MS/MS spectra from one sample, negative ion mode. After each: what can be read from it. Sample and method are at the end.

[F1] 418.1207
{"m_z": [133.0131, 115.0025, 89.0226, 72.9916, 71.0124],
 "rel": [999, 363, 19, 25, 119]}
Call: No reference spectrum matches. Candidate ion formulas, none certain: C14H28NO9S2-, score 0.10. Fragments with one fitting formula: 115.0025 C4H3O4-, 71.0124 C3H3O2-.

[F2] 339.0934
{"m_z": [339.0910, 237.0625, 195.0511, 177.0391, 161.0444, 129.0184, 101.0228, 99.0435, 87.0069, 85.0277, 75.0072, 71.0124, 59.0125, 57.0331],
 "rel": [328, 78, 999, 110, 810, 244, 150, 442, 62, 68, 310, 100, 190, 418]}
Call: Likely formula C12H20O11 ([M-H]-, ion C12H19O11-). (p = 0.99).

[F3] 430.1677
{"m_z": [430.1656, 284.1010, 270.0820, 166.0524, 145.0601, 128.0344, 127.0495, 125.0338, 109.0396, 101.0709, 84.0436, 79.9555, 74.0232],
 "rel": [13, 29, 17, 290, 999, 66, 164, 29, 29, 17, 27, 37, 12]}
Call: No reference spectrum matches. Formula: undetermined. Fragments with one fitting formula: 145.0601 C5H9N2O3-, 128.0344 C5H6NO3-.

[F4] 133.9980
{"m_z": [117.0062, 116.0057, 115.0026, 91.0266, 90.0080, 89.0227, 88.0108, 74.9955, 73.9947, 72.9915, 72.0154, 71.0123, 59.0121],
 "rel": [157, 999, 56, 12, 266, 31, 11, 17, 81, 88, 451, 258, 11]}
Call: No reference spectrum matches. Formula: undetermined. Losses from the precursor: CO2 to 90.0080. Fragments with one fitting formula: 72.9915 C2HO3-, 71.0123 C3H3O2-.

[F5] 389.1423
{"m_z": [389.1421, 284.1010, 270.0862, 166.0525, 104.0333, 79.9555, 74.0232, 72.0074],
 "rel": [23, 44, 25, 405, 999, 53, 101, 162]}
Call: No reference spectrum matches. Formula: undetermined. Fragments with one fitting formula: 104.0333 C3H6NO3-, 74.0232 C2H4NO2-, 72.0074 C2H2NO2-.

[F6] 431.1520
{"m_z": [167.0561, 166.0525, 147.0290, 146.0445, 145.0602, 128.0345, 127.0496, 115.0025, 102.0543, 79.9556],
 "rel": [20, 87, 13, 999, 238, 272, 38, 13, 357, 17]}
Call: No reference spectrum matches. Formula: undetermined. Fragments with one fitting formula: 128.0345 C5H6NO3-, 102.0543 C4H8NO2-.

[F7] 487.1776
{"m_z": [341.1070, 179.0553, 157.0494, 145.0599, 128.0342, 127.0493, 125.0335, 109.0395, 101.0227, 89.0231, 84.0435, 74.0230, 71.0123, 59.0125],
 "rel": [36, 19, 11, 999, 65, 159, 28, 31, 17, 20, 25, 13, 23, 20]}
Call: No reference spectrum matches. Candidate ion formulas, none certain: C17H31N2O14-, score 0.12. Fragments with one fitting formula: 145.0599 C5H9N2O3-, 128.0342 C5H6NO3-.

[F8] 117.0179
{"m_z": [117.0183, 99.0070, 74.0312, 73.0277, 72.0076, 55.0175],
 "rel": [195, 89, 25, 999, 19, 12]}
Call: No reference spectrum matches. Formula: undetermined. Losses from the precursor: CO2 to 73.0277. Fragments with one fitting formula: 73.0277 C3H5O2-.

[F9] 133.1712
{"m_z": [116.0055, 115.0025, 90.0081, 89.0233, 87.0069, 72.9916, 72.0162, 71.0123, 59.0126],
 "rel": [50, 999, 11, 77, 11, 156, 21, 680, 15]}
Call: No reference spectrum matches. Formula: undetermined.

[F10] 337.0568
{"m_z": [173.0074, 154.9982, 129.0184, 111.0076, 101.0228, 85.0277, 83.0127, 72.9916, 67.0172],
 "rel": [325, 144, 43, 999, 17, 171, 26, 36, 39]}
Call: [M-H]- of C15H14O9; a weak lead is O=C(O)CC(C(=O)O)C(OC(=O)C=Cc1ccc(O)cc1)C(=O)O or something close to it. Likely class: Carboxylic acids and derivatives. (p = 0.52).
Ranked candidates for C15H14O9 [M-H]-: O=C(O)CC(C(=O)O)C(OC(=O)C=Cc1ccc(O)cc1)C(=O)O 34% | O=C(O)CC(CC(=O)O)(OC(=O)C=Cc1ccc(O)cc1)C(=O)O (in silico) 4% | none of these 62%

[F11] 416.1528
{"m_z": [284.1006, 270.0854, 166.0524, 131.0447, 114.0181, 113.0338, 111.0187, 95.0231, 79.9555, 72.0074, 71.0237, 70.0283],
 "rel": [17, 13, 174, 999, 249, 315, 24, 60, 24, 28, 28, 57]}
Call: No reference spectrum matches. Formula: undetermined. Fragments with one fitting formula: 114.0181 C4H4NO3-, 113.0338 C4H5N2O2-, 70.0283 C3H4NO-.

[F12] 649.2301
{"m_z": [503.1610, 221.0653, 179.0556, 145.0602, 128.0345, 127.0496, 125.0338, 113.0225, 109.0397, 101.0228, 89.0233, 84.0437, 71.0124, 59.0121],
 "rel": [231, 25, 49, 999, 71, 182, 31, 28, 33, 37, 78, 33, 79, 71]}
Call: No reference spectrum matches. Candidate ion formulas, none certain: C23H41N2O19-, score 0.35. Fragments with one fitting formula: 128.0345 C5H6NO3-, 89.0233 C3H5O3-, 71.0124 C3H3O2-, 59.0121 C2H3O2-.

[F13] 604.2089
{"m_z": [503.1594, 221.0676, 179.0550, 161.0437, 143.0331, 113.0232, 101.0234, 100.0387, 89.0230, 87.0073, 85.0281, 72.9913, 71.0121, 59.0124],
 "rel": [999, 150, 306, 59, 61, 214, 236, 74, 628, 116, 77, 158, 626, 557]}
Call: Likely formula C22H39NO18 ([M-H]-, ion C22H38NO18-). (p = 0.82).

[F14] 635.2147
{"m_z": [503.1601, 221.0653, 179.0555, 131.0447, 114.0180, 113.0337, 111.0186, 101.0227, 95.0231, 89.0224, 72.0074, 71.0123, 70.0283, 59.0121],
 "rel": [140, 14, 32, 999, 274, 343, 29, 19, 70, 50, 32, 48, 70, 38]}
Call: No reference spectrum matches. Formula: undetermined. Fragments with one fitting formula: 114.0180 C4H4NO3-, 113.0337 C4H5N2O2-, 70.0283 C3H4NO-.

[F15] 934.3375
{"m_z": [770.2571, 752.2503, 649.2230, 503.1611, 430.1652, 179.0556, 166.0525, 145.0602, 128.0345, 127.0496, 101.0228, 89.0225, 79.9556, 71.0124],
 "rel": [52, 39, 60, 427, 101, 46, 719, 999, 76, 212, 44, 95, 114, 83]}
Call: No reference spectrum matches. Formula: undetermined. Fragments with one fitting formula: 128.0345 C5H6NO3-, 89.0225 C3H5O3-, 71.0124 C3H3O2-.

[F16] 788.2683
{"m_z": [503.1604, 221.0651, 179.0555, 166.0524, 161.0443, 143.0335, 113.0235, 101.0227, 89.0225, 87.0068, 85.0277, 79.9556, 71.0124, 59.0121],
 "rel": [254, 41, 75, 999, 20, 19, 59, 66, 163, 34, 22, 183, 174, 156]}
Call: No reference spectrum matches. Formula: undetermined. Fragments with one fitting formula: 113.0235 C5H5O3-, 89.0225 C3H5O3-, 71.0124 C3H3O2-, 59.0121 C2H3O2-. Often a marker: 89.0225 (lactate); isomers are possible.

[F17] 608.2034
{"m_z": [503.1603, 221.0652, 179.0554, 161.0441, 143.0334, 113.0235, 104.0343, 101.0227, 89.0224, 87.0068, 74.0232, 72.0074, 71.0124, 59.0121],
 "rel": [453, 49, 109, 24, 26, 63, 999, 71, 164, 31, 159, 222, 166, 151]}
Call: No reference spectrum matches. Formula: undetermined. Fragments with one fitting formula: 113.0235 C5H5O3-, 104.0343 C3H6NO3-, 89.0224 C3H5O3-, 74.0232 C2H4NO2-, 72.0074 C2H2NO2-, 71.0124 C3H3O2-, 59.0121 C2H3O2-. Often a marker: 89.0224 (lactate), 74.0232 (glycinate); isomers are possible.

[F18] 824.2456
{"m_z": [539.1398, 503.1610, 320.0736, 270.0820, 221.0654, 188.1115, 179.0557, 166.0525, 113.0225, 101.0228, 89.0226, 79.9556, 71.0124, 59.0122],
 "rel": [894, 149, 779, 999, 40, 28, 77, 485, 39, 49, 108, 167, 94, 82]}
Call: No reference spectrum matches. Formula: undetermined. Fragments with one fitting formula: 89.0226 C3H5O3-, 71.0124 C3H3O2-, 59.0122 C2H3O2-.

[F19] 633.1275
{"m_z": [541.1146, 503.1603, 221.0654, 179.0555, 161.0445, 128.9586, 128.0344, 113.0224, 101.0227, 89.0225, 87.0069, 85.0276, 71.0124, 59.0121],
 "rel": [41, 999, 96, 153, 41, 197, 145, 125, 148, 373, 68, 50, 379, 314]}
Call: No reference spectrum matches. Formula: undetermined. Fragments with one fitting formula: 128.0344 C5H6NO3-, 89.0225 C3H5O3-, 87.0069 C3H3O3-, 71.0124 C3H3O2-, 59.0121 C2H3O2-. Often a marker: 89.0225 (lactate); isomers are possible.

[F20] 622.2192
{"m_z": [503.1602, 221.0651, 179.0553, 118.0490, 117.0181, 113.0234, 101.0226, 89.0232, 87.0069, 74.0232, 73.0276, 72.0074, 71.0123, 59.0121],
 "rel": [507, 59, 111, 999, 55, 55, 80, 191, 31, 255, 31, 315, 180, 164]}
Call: Tentative composition C22H40NO19-. Another ion of the same compound would help confirm this. (p = 0.80).

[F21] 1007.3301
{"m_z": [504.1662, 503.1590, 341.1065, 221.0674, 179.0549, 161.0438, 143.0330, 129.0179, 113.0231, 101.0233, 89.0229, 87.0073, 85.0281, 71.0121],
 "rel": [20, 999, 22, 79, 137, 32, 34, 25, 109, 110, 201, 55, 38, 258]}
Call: Possibly a dimer of the ion at 503.1590. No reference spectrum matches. Formula: undetermined. Fragments with one fitting formula: 113.0231 C5H5O3-, 101.0233 C4H5O3-, 89.0229 C3H5O3-, 87.0073 C3H3O3-, 71.0121 C3H3O2-. Often a marker: 89.0229 (lactate); isomers are possible.

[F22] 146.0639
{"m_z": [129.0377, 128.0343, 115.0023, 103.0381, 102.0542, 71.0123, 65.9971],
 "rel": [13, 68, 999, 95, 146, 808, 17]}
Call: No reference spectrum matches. Formula: undetermined.

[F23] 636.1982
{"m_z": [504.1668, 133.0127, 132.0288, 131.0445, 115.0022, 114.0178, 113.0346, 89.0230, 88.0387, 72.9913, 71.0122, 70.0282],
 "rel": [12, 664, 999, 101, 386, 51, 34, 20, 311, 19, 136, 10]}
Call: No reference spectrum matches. Formula: undetermined. Fragments with one fitting formula: 115.0022 C4H3O4-, 114.0178 C4H4NO3-, 88.0387 C3H6NO2-, 71.0122 C3H3O2-.

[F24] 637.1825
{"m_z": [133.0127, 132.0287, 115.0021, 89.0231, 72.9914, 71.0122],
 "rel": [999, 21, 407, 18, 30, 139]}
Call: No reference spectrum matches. Candidate ion formulas, none certain: C22H37O21-, score 0.83. Fragments with one fitting formula: 115.0021 C4H3O4-, 71.0122 C3H3O2-.

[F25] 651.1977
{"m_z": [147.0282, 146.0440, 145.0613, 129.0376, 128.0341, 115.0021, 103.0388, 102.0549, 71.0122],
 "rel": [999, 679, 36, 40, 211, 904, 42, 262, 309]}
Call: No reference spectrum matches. Formula: undetermined. Fragments with one fitting formula: 128.0341 C5H6NO3-, 115.0021 C4H3O4-, 102.0549 C4H8NO2-, 71.0122 C3H3O2-.

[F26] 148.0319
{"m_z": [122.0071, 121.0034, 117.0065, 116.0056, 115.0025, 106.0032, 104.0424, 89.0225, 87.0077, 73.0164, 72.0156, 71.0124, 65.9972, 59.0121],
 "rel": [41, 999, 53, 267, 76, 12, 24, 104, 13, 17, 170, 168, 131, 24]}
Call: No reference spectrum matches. Formula: undetermined. Losses from the precursor: CH4O to 116.0056.

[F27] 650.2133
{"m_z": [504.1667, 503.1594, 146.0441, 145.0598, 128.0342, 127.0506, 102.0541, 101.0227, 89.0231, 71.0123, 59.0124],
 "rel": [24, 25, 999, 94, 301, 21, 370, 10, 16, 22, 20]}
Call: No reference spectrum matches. Formula: undetermined. Fragments with one fitting formula: 145.0598 C5H9N2O3-, 128.0342 C5H6NO3-, 102.0541 C4H8NO2-.

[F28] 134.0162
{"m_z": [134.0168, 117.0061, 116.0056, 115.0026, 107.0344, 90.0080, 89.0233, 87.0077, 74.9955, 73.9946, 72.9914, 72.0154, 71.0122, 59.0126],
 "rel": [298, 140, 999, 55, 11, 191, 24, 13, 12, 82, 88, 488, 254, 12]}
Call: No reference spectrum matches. Formula: undetermined. Losses from the precursor: H2O to 116.0056.

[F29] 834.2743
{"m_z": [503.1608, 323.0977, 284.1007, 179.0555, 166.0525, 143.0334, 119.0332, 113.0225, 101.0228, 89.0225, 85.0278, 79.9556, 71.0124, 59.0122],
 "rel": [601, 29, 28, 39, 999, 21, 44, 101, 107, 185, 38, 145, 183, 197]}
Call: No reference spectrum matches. Formula: undetermined. Fragments with one fitting formula: 89.0225 C3H5O3-, 71.0124 C3H3O2-, 59.0122 C2H3O2-. Often a marker: 89.0225 (lactate); isomers are possible.
